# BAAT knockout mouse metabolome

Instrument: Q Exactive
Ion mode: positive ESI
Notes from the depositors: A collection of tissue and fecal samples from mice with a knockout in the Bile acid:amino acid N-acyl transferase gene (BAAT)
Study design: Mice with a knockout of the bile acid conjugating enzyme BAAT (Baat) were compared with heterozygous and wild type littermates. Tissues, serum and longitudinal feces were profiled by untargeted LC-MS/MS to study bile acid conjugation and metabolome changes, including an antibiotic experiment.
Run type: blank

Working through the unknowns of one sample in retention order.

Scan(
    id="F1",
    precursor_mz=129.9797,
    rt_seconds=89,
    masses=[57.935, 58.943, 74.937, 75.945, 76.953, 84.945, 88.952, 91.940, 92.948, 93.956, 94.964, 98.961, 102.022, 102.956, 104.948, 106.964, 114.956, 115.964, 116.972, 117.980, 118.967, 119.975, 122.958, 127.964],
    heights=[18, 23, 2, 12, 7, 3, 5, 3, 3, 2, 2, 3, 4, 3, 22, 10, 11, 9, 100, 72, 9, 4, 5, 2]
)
Reads as inorganic or metal-containing ion.

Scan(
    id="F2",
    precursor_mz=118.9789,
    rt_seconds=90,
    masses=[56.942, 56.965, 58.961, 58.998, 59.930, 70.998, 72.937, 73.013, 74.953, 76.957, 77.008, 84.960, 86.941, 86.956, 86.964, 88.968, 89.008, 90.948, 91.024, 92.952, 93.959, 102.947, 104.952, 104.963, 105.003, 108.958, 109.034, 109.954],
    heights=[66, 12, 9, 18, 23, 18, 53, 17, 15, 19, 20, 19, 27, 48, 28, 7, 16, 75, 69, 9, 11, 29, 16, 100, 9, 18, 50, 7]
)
Reads as inorganic or metal-containing ion.

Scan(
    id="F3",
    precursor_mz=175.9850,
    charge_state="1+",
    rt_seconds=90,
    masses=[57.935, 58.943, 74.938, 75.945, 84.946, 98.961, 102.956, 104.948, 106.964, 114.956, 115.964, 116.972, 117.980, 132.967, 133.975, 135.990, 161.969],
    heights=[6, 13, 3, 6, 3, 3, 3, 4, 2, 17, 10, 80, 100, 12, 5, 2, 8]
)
Reads as inorganic or metal-containing ion.

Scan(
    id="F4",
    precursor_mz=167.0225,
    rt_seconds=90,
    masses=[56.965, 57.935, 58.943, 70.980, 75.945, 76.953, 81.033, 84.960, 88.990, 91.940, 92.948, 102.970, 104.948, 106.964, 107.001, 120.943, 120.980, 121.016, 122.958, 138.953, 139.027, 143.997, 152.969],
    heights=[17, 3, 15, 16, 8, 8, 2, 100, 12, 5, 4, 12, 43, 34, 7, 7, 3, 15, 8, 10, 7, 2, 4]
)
Reads as inorganic or metal-containing ion.

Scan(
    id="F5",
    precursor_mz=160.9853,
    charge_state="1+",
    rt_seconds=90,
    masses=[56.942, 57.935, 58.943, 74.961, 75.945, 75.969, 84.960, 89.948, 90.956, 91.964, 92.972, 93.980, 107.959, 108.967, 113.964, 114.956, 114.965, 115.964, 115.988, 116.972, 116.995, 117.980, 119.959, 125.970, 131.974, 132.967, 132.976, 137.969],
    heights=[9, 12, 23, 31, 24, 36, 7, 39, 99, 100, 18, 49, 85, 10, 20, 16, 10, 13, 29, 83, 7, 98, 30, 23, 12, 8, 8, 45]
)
Reads as inorganic or metal-containing ion.

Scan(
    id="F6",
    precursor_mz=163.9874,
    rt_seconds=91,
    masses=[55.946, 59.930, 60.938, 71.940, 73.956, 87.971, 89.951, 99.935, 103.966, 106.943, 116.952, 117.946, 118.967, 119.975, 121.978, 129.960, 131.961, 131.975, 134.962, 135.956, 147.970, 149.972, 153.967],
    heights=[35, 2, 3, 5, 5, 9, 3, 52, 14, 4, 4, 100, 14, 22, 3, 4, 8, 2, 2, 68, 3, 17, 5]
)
Reads as inorganic or metal-containing ion.

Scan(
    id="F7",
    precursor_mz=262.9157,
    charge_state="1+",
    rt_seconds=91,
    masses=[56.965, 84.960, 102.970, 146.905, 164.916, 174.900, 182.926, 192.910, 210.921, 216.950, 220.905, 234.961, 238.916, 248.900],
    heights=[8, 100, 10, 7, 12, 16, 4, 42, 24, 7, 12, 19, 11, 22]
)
Reads as inorganic or metal-containing ion. This scan alone may not settle the call.

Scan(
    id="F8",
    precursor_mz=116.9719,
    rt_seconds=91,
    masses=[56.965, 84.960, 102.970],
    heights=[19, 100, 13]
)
Reads as inorganic or metal-containing ion.
